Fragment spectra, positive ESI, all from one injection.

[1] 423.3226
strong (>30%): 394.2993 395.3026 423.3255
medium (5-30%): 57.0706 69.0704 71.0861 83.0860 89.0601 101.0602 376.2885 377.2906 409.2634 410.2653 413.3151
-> By mass alone: 101.0602 C5H9O2+, 89.0601 C4H9O2+, 83.0860 C6H11+, 71.0861 C5H11+, 69.0704 C5H9+. RT = 39.6 min

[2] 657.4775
strong (>30%): 59.0499 [C3H7O+] 373.2076 [C15H33O10+]
medium (5-30%): 57.0342 [C3H5O+] 57.0706 [C4H9+] 89.0602 [C4H9O2+ from *COC(C)CO] 101.0601 [C5H9O2+] 117.0911 [C6H13O2+] 262.2525 268.2637 371.1934 [C15H31O10+] 390.8973 514.5015 517.0504
weak (<5%): 71.0861 [C5H11+]
-> Likely PPG (11), CC(O)COC(C)COC(C)COC(C)COC(C)COC(C)COC(C)COC(C)COC(C)COC(C)COC(C)CO (C33H68O12, [M+H]+). Confidence 0.85. RT = 39.7 min.
Ranked candidates for C33H68O12 [M+H]+: PPG (11), CC(O)COC(C)COC(C)COC(C)COC(C)COC(C)COC(C)COC(C)COC(C)COC(C)COC(C)CO 0.85; none of these 0.15

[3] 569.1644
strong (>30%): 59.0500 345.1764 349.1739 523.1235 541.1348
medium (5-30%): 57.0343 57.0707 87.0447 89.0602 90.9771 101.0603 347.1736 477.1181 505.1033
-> Neutral losses: C2H4 to 541.1348, C2H6O to 523.1235. By mass alone: 101.0603 C5H9O2+, 89.0602 C4H9O2+, 87.0447 C4H7O2+. RT = 39.8 min

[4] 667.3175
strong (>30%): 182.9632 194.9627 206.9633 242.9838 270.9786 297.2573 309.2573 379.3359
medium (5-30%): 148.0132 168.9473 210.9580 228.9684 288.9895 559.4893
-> Unassigned. RT = 39.9 min

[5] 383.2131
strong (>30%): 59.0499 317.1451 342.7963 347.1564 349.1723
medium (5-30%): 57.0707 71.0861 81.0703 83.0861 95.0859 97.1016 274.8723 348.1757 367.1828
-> By mass alone: 97.1016 C7H13+, 95.0859 C7H11+, 83.0861 C6H11+, 81.0703 C6H9+, 71.0861 C5H11+. RT = 39.9 min

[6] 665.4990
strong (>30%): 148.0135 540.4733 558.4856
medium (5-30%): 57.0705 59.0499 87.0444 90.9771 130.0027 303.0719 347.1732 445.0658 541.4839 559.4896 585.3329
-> Composition C36H71N2NaO5P+; not identified further. Another ion of the same compound would help confirm this. RT = 40.0 min

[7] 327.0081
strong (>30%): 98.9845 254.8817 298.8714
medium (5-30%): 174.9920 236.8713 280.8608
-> Tentative composition C9H19Cl3O4P+. Confidence 0.66. RT = 40.2 min.
Ranked candidates for C9H18Cl3O4P [M+H]+: Tris(1-chloro-2-propyl)phosphate, CC(CCl)OP(=O)(OC(C)CCl)OC(C)CCl 0.22; none of these 0.78

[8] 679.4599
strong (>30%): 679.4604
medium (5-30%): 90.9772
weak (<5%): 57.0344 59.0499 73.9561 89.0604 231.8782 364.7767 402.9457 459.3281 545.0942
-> Composition C33H68NaO12+; not identified further. Another ion of the same compound would help confirm this. RT = 40.4 min

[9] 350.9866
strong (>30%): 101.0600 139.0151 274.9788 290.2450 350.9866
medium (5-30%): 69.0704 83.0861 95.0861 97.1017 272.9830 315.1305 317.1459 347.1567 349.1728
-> By mass alone: 101.0600 C5H9O2+, 97.1017 C7H13+, 95.0861 C7H11+, 83.0861 C6H11+, 69.0704 C5H9+. RT = 40.4 min

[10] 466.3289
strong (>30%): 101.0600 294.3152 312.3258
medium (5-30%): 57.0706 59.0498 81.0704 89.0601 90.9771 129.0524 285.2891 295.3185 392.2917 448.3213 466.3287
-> Composition C23H49NO6P+; not identified further. RT = 40.5 min

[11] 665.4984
strong (>30%): 148.0134 [C2H8NNaO3P+] 540.4763 [C34H63NNaO2+] 558.4863
medium (5-30%): 59.0498 [C3H7O+] 90.9770 130.0028 371.9488 377.3170 [C23H41N2O2+] 393.7935 528.9898 559.4899 585.3350 630.7028
weak (<5%): 180.9029
-> C36H71N2NaO5P+; most likely C36H71N2O5P as [M+Na]+. No structure assigned. Another ion of the same compound would help confirm this. Confidence 0.82. RT = 40.5 min

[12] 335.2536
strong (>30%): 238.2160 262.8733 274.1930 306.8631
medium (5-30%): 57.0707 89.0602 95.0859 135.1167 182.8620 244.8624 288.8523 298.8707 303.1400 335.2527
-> By mass alone: 135.1167 C10H15+, 95.0859 C7H11+, 89.0602 C4H9O2+. RT = 40.5 min

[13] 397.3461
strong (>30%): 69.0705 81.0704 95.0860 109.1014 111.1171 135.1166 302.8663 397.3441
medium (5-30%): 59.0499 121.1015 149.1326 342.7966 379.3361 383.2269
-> Tentative formulas, best first: C28H45O+ (score 0.90, explains 60%). If C28H45O+: assigned ions: 379.3361 C28H43+, 149.1326 C11H17+, 135.1166 C10H15+, 121.1015 C9H13+, 111.1171 C8H15+, 109.1014 C8H13+, 95.0860 C7H11+, 81.0704 C6H9+, 69.0705 C5H9+, 59.0499 C3H7O+. Neutral losses: H2O to 379.3361. RT = 40.6 min

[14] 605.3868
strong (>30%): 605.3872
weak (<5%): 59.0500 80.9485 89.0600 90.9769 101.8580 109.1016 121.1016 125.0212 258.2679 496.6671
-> By mass alone: 121.1016 C9H13+, 109.1016 C8H13+, 89.0600 C4H9O2+. RT = 40.6 min

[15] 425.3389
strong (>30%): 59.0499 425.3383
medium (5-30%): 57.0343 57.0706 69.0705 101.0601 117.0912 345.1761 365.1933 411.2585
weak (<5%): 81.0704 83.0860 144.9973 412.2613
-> By mass alone: 117.0912 C6H13O2+, 101.0601 C5H9O2+, 69.0705 C5H9+. RT = 40.7 min

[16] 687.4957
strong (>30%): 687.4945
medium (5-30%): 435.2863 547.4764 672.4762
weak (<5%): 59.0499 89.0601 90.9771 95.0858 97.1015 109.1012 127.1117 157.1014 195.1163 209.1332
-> Tentative composition C38H72O8P+. This spectrum alone may not be enough to confirm it. RT = 40.8 min

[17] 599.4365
strong (>30%): 59.0499 [C3H7O+]
medium (5-30%): 57.0342 [C3H5O+] 89.0603 [C4H9O2+] 90.9774 101.0601 [C5H9O2+] 117.0912 [C6H13O2+] 418.2670
-> Tentatively CC(O)COC(C)COC(C)COC(C)COC(C)COCC(C)OCC(C)OCC(C)OCC(C)OCC(C)O or a related isomer (C30H62O11, [M+H]+). Confidence 0.52. RT = 40.8 min.
Ranked candidates for C30H62O11 [M+H]+: PPG (10), CC(O)COC(C)COC(C)COC(C)COC(C)COC(C)COC(C)COC(C)COC(C)COC(C)CO 0.30; CC(O)COC(C)COC(C)COC(C)COC(C)COCC(C)OCC(C)OCC(C)OCC(C)OCC(C)O 0.13; none of these 0.57

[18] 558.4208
strong (>30%): 59.0499 [C3H7O+] 117.0910 [C6H13O2+]
medium (5-30%): 57.0342 [C3H5O+] 89.0601 [C4H9O2+] 115.0758 [C6H11O2+] 222.9347 362.7827 373.2057
weak (<5%): 497.2023
-> [M+NH4]+ of C27H56O10; best candidate, uncertain: PPG (9), CC(O)COC(C)COC(C)COC(C)COC(C)COC(C)COC(C)COC(C)COC(C)CO. Confidence 0.56. RT = 40.8 min.
Ranked candidates for C27H56O10 [M+NH4]+: PPG (9), CC(O)COC(C)COC(C)COC(C)COC(C)COC(C)COC(C)COC(C)COC(C)CO 0.56; none of these 0.44

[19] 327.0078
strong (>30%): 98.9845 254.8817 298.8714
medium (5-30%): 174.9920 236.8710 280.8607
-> Tentative composition C9H19Cl3O4P+. Confidence 0.66. RT = 40.9 min.
Ranked candidates for C9H18Cl3O4P [M+H]+: Tris(1-chloro-2-propyl)phosphate, CC(CCl)OP(=O)(OC(C)CCl)OC(C)CCl 0.22; none of these 0.78

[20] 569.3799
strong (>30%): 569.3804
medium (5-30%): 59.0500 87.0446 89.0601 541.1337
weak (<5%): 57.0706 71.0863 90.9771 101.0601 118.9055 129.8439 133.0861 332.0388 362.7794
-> By mass alone: 133.0861 C6H13O3+, 101.0601 C5H9O2+, 89.0601 C4H9O2+, 87.0446 C4H7O2+. RT = 40.9 min

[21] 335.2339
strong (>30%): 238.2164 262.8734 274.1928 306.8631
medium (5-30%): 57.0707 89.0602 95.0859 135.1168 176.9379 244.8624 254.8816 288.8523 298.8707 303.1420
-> By mass alone: 135.1168 C10H15+, 95.0859 C7H11+, 89.0602 C4H9O2+. RT = 41.1 min

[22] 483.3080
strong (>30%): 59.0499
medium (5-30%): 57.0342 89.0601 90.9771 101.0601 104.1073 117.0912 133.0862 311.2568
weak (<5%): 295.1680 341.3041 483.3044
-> By mass alone: 133.0862 C6H13O3+, 117.0912 C6H13O2+, 104.1073 C5H14NO+, 101.0601 C5H9O2+, 89.0601 C4H9O2+. RT = 41.1 min

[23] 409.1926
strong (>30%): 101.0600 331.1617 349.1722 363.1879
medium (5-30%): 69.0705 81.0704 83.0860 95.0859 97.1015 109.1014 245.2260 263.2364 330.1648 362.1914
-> Tentative formulas, best first: C15H29N4O9+ (score 0.20, explains 75%). Neutral losses: CH2O2 to 363.1879, C2H4O2 to 349.1722. By mass alone: 109.1014 C8H13+, 101.0600 C5H9O2+, 97.1015 C7H13+, 95.0859 C7H11+, 83.0860 C6H11+, 81.0704 C6H9+, 69.0705 C5H9+. RT = 41.2 min

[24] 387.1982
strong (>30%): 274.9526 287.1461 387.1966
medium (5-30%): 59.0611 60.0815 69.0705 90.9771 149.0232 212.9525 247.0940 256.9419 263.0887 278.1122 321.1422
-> By mass alone: 69.0705 C5H9+, 59.0611 C2H7N2+. RT = 41.3 min

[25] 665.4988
strong (>30%): 148.0134 [C2H8NNaO3P+] 540.4751 [C34H63NNaO2+] 558.4865
medium (5-30%): 59.0500 [C3H7O+] 87.0445 [C4H7O2+] 89.0602 90.9771 130.0030 541.4805 559.4872 585.3323
weak (<5%): 386.3091 463.5211
-> C36H71N2NaO5P+; most likely C36H71N2O5P as [M+Na]+. No structure assigned. Another ion of the same compound would help confirm this. Confidence 0.82. RT = 41.3 min

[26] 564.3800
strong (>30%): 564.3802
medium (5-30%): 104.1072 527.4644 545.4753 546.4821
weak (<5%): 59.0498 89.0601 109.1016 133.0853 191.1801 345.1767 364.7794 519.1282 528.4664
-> By mass alone: 109.1016 C8H13+, 104.1072 C5H14NO+, 89.0601 C4H9O2+, 59.0498 C3H7O+. RT = 41.4 min

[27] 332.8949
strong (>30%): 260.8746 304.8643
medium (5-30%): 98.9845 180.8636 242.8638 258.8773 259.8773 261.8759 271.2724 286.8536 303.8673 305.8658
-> Likely inorganic or metal-containing ion. Confidence 0.80. RT = 41.5 min

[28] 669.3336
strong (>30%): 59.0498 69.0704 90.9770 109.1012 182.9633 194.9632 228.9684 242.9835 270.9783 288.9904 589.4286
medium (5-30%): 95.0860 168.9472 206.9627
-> By mass alone: 109.1012 C8H13+, 95.0860 C7H11+, 69.0704 C5H9+, 59.0498 C3H7O+. RT = 41.5 min

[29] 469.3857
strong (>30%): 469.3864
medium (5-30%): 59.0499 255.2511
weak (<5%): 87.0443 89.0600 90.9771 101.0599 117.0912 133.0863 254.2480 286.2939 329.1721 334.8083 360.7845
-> By mass alone: 133.0863 C6H13O3+, 117.0912 C6H13O2+, 101.0599 C5H9O2+, 89.0600 C4H9O2+, 87.0443 C4H7O2+. RT = 41.7 min

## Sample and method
Sample origin: Bathymodiolus childressi
MS platform: Q Exactive
Preparation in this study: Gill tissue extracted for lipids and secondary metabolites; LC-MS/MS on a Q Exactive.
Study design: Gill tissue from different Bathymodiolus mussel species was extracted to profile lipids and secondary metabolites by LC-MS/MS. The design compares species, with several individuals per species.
Material: gill tissue
Data set: Bathymodiolus comp
Accession: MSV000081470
